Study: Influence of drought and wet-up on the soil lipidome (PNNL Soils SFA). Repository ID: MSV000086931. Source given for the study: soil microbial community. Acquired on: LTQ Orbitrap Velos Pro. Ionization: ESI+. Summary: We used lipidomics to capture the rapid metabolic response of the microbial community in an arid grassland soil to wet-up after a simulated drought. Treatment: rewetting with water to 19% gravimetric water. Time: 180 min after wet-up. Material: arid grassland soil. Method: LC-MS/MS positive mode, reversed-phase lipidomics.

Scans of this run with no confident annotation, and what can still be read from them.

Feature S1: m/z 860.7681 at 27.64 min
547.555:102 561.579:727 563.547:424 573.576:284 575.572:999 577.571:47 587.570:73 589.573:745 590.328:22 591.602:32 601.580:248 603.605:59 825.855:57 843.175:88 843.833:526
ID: Ion formula probably C54H102NO6+.

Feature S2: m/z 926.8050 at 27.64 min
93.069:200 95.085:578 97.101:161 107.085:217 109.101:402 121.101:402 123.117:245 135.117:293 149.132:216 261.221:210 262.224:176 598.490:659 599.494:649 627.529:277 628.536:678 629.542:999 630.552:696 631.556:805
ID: The ion is C59H106NO6+. What was isolated is the M+2 isotope of that ion.

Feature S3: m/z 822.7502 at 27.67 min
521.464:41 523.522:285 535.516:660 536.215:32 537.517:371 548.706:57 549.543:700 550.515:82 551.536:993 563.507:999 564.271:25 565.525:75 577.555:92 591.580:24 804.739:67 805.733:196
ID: Ion formula probably C51H100NO6+. This scan alone may not settle the call.

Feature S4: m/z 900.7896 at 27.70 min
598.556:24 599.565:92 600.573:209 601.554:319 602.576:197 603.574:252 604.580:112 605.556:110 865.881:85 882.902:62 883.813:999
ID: Ion formula probably C57H104NO6+. What was isolated is the M+2 isotope of that ion.

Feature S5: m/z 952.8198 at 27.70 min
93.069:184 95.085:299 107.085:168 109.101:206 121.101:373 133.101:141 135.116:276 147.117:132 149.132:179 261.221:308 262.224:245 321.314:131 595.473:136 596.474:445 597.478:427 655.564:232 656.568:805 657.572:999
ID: The ion is C61H108NO6+. What was isolated is the M+2 isotope of that ion.

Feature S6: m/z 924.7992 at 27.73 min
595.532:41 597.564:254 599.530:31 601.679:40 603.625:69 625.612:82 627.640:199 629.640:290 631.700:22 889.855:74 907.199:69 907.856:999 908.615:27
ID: Ion formula probably C59H106NO6+. Much of the strong signal is not assigned to this ion.

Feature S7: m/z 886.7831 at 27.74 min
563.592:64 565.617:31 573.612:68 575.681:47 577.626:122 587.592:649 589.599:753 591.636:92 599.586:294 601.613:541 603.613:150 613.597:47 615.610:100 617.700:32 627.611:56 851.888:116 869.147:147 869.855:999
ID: Ion formula probably C56H104NO6+.

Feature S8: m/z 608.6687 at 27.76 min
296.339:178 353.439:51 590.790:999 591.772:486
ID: Reads as inorganic or metal-containing ion. This scan alone may not settle the call.

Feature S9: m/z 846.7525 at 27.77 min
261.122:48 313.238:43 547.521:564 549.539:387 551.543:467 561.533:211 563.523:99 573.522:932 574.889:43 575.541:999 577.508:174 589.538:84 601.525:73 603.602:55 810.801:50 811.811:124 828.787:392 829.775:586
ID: Ion formula probably C53H100NO6+.

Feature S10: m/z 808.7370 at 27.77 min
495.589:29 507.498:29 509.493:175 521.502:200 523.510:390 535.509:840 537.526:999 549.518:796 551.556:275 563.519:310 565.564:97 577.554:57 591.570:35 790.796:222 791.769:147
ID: Ion formula probably C50H98NO6+. This scan alone may not settle the call.

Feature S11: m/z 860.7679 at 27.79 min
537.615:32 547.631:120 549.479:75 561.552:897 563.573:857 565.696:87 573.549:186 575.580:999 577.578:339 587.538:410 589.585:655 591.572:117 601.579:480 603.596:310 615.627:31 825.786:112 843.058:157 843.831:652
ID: Ion formula probably C54H102NO6+.

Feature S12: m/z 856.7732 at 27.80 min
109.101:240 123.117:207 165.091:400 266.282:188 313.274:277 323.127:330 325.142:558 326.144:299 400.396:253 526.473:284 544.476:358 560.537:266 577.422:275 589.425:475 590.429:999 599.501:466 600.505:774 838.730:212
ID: Ion formula probably C55H102NO5+. This scan alone may not settle the call.

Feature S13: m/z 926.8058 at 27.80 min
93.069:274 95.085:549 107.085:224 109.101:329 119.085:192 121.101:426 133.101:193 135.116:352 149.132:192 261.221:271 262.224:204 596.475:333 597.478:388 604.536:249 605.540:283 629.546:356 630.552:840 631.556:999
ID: The ion is C59H106NO6+. What was isolated is the M+2 isotope of that ion.

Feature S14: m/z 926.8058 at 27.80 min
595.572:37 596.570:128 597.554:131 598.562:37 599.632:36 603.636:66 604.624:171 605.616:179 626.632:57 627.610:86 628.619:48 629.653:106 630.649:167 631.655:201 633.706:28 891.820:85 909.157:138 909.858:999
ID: The ion is C59H106NO6+. What was isolated is the M+2 isotope of that ion.

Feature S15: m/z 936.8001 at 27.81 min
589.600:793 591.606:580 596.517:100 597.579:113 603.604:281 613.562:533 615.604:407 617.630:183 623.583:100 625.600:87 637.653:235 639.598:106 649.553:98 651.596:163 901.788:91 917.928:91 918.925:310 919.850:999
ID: Ion formula probably C60H106NO6+.

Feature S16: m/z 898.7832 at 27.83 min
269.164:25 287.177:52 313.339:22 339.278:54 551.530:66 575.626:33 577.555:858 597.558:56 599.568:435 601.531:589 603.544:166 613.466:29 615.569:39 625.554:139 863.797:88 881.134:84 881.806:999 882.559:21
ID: Ion formula probably C57H104NO6+.

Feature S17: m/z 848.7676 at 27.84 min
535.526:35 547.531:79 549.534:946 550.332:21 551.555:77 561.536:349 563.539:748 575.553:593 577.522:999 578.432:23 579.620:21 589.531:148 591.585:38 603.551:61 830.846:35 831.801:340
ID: The ion is C53H102NO6+.

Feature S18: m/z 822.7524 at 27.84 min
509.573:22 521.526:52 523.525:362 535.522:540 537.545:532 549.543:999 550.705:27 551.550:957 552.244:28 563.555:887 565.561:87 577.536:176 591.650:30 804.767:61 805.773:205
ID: Ion formula probably C51H100NO6+. This scan alone may not settle the call.

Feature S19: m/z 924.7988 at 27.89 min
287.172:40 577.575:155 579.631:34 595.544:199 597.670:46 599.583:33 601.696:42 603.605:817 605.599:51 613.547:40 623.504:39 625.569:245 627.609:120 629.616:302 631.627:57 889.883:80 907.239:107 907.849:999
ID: The ion is C59H106NO6+.

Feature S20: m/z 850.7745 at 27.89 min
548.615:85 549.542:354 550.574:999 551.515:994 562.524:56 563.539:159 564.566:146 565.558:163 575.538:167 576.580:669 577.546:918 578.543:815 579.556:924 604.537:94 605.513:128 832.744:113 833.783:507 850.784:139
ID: Ion formula probably C53H102NO6+. What was isolated is the M+2 isotope of that ion.

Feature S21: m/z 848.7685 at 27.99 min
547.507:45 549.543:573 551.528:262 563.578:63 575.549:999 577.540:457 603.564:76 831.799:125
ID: The ion is C53H102NO6+. This scan alone may not settle the call.

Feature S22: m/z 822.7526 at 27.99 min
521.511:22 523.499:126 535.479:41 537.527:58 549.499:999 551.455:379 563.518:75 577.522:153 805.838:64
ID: The ion is C51H100NO6+.

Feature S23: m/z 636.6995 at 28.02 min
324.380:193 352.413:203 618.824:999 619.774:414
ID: Reads as inorganic or metal-containing ion. This scan alone may not settle the call.

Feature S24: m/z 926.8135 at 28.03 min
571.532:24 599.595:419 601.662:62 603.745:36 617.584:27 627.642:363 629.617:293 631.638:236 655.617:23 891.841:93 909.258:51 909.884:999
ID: Ion formula probably C59H108NO6+.

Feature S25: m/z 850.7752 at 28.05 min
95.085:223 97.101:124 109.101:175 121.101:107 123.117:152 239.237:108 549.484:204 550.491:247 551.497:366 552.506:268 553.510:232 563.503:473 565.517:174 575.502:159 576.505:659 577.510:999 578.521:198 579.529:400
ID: Ion formula probably C53H102NO6+. What was isolated is the M+2 isotope of that ion.
